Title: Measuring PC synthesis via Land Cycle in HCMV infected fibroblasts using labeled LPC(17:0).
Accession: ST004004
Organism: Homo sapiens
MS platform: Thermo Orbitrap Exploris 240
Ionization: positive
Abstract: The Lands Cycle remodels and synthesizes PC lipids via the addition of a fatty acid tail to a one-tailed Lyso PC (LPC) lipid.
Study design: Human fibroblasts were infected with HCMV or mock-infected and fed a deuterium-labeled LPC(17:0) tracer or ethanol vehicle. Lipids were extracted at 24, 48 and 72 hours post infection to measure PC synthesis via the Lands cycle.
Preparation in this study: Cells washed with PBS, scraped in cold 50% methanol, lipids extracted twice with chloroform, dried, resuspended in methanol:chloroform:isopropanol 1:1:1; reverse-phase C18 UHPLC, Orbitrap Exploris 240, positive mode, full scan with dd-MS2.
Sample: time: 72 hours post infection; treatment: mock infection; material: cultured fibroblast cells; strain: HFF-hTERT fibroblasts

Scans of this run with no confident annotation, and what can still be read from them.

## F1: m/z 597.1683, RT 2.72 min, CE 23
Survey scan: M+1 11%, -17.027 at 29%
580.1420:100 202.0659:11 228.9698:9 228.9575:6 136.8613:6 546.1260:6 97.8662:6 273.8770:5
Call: Losses from the precursor: NH3 to 580.1420. No confident formula. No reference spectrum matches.

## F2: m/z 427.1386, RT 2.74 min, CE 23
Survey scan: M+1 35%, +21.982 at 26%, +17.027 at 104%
427.1386:100[C23H23O8+ (precursor)] 193.0497:29[C10H9O4+] 359.0756:25[C18H15O8+] 69.0699:13[C5H9+] 341.0656:6[C18H13O7+] 217.0849:4[C13H13O3+] 149.0238:3[C8H5O3+] 301.8279:3 261.1134:3 250.0034:3 73.0603:3
Call: Best ion formula, uncertain: C23H23O8+. (p = 0.83)

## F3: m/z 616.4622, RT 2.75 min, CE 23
117.0910:100[C6H13O2+] 175.1331:48[C9H19O3+] 233.1743:30[C12H25O4+] 202.0893:28 208.1679:17 66.0056:17 117.9057:17 220.9734:16 86.9142:15 123.0083:15 298.2427:15 160.8204:14 182.0297:14[C4H8NO7+] 284.2520:14 590.9525:14 144.0199:14
Call: Likely PPG (10), CC(O)COC(C)COC(C)COC(C)COC(C)COC(C)COC(C)COC(C)COC(C)COC(C)CO or a close isomer (C30H62O11, [M+NH4]+). A better scan would help confirm this. (p = 0.79) The spectrum may be mixed.
Ranked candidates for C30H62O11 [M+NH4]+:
  PPG (10), CC(O)COC(C)COC(C)COC(C)COC(C)COC(C)COC(C)COC(C)COC(C)COC(C)CO: 0.31
  none of these: 0.69

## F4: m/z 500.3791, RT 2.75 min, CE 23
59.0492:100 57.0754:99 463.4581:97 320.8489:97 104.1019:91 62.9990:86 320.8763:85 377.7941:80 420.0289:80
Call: Ion formula C24H54NO9+; adduct and structure open. A better scan would help confirm this. Much of the strong signal is not assigned to this ion.

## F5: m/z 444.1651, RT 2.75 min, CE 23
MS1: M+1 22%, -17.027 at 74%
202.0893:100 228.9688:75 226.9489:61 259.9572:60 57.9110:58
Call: Best ion formula, uncertain: C23H26NO8+. This ion alone may not settle the call. Much of the strong signal is not assigned to this ion.

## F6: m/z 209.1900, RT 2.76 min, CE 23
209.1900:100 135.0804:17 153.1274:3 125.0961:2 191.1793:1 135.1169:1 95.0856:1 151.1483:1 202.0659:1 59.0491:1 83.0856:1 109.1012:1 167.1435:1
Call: Ion formula C14H25O+; adduct and structure open.

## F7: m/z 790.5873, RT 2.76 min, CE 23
117.0910:100[C6H13O2+] 175.1329:52[C9H19O3+] 233.1749:31[C12H25O4+] 773.1871:27 115.0754:16[C6H11O2+] 228.9657:13 600.1199:12 599.1146:11 225.8134:9 101.0962:8[C6H13O+] 383.1135:8 161.1937:8 389.6939:8 774.1911:7 214.9193:7 396.6987:7 376.7885:7 86.0049:7 501.4312:6 227.9689:6 105.8541:6
Call: [M+NH4]+ of C39H80O14; best candidate, uncertain: CC(O)COC(C)COC(C)COC(C)COC(C)COC(C)COC(C)COC(C)COC(C)COC(C)COC(C)COC(C)COC(C)CO. (p = 0.66) The spectrum may be mixed.
Ranked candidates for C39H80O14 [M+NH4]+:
  CC(O)COC(C)COC(C)COC(C)COC(C)COC(C)COC(C)COC(C)COC(C)COC(C)COC(C)COC(C)COC(C)CO: 0.66
  none of these: 0.34

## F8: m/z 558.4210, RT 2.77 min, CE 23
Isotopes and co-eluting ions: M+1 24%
59.0492:100[C3H7O+] 117.0910:88[C6H13O2+] 228.9642:84 175.1337:44[C9H19O3+] 135.8187:40 170.1877:38
Call: [M+NH4]+ of C27H56O10; best candidate, uncertain: PPG (9), CC(O)COC(C)COC(C)COC(C)COC(C)COC(C)COC(C)COC(C)COC(C)CO. Likely class: Organooxygen compounds. A better scan would help confirm this. (p = 0.65).
Ranked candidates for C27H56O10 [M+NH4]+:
  PPG (9), CC(O)COC(C)COC(C)COC(C)COC(C)COC(C)COC(C)COC(C)COC(C)CO: 0.65
  none of these: 0.35

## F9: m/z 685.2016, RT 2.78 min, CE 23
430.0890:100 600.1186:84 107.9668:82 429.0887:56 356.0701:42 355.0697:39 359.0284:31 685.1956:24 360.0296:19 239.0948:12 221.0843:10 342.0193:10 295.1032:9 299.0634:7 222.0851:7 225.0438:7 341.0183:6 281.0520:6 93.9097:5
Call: Reads as siloxane background ion. (p = 0.95) The spectrum may be mixed.

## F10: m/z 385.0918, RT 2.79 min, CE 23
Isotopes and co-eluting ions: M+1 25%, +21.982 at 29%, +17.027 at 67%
385.0913:100[C20H17O8+ (precursor)] 359.0757:2[C18H15O8+] 341.0648:2[C18H13O7+] 193.0490:1[C10H9O4+]
Call: [M+H]+ of C20H16O8; best candidate, uncertain: O=C1OCCOC(=O)c2ccc(cc2)C(=O)OCCOC(=O)c2ccc1cc2. (p = 0.63).
Ranked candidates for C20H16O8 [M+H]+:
  O=C1OCCOC(=O)c2ccc(cc2)C(=O)OCCOC(=O)c2ccc1cc2: 0.63
  O=C1OCCOC(=O)c2cccc(c2)C(=O)OCCOC(=O)c2cccc1c2: 0.05
  none of these: 0.32

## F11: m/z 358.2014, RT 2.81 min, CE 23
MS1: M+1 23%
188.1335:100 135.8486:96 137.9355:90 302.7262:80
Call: Best ion formula, uncertain: C21H28NO4+. A better scan would help confirm this.

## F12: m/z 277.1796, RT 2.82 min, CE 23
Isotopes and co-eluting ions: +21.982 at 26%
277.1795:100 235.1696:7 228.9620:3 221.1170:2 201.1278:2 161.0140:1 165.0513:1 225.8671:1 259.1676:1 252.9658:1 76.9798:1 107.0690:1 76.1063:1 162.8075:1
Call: Ion formula C17H25O3+; adduct and structure open.

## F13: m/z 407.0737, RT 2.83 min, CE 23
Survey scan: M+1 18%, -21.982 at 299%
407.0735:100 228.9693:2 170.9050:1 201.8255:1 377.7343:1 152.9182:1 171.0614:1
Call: Best ion formula, uncertain: C20H16NaO8+. This ion alone may not settle the call.

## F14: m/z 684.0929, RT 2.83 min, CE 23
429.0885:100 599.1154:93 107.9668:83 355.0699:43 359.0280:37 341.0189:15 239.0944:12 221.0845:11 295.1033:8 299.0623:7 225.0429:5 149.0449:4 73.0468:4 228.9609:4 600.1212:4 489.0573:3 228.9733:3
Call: Reads as siloxane background ion. (p = 0.95) The spectrum may be mixed.

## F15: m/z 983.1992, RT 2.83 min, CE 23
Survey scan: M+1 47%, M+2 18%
599.1157:100[C30H24NaO12+] 983.1985:31[C50H40NaO20+ (precursor)] 600.1179:25 228.9666:18 407.0731:16[C20H16NaO8+] 362.3318:11 627.2660:11 205.1104:11 420.8054:11 613.3934:10 119.0062:10 300.1788:10 654.5215:10
Call: [M+Na]+ of C50H40O20, probably O=C1OCCOC(=O)c2ccc(cc2)C(=O)OCCOC(=O)c2ccc(cc2)C(=O)OCCOC(=O)c2ccc(cc2)C(=O)OCCOC(=O)c2ccc(cc2)C(=O)OCCOC(=O)c2ccc1cc2. This ion alone may not settle the call. (p = 0.72)

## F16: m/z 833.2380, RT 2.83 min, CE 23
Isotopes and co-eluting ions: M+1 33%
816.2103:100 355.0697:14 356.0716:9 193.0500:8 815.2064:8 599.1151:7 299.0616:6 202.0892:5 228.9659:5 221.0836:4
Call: Reads as siloxane background ion. A better scan would help confirm this. (p = 0.93)

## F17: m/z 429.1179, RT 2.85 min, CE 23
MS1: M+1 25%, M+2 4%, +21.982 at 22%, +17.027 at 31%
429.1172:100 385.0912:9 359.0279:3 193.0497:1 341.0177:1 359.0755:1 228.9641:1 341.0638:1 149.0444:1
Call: Reads as siloxane background ion. A better scan would help confirm this. (p = 0.93)

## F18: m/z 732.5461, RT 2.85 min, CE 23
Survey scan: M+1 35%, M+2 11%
117.0910:100[C6H13O2+] 175.1329:61[C9H19O3+] 115.0752:23[C6H11O2+] 233.1745:22[C12H25O4+] 291.2175:12[C15H31O5+] 99.0806:6[C6H11O+] 469.9383:5 157.1226:5[C9H17O2+] 101.0965:5[C6H13O+] 715.5199:4[C36H75O13+] 211.0559:4 572.2045:4 614.9897:4
Call: [M+NH4]+ of C36H74O13, probably PPG (12), CC(O)COC(C)COC(C)COC(C)COC(C)COC(C)COC(C)COC(C)COC(C)COC(C)COC(C)COC(C)CO. Likely class: Organooxygen compounds. (p = 0.89).
Ranked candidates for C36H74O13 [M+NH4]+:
  PPG (12), CC(O)COC(C)COC(C)COC(C)COC(C)COC(C)COC(C)COC(C)COC(C)COC(C)COC(C)COC(C)CO: 0.89
  none of these: 0.11

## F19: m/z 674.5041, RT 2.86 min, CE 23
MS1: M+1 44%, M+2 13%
117.0909:100[C6H13O2+] 175.1328:50[C9H19O3+] 233.1747:22[C12H25O4+] 228.9673:13 264.8116:10 291.2169:10[C15H31O5+] 156.8618:10 352.7849:10 258.0794:10 200.2210:10 407.2999:10 150.1679:10 89.0560:10 199.7778:10 115.9398:9 115.8464:9 136.9788:8
Call: [M+NH4]+ of C33H68O12, probably PPG (11), CC(O)COC(C)COC(C)COC(C)COC(C)COC(C)COC(C)COC(C)COC(C)COC(C)COC(C)CO. A better scan would help confirm this. (p = 0.76).
Ranked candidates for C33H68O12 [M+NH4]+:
  PPG (11), CC(O)COC(C)COC(C)COC(C)COC(C)COC(C)COC(C)COC(C)COC(C)COC(C)COC(C)CO: 0.76
  none of these: 0.24
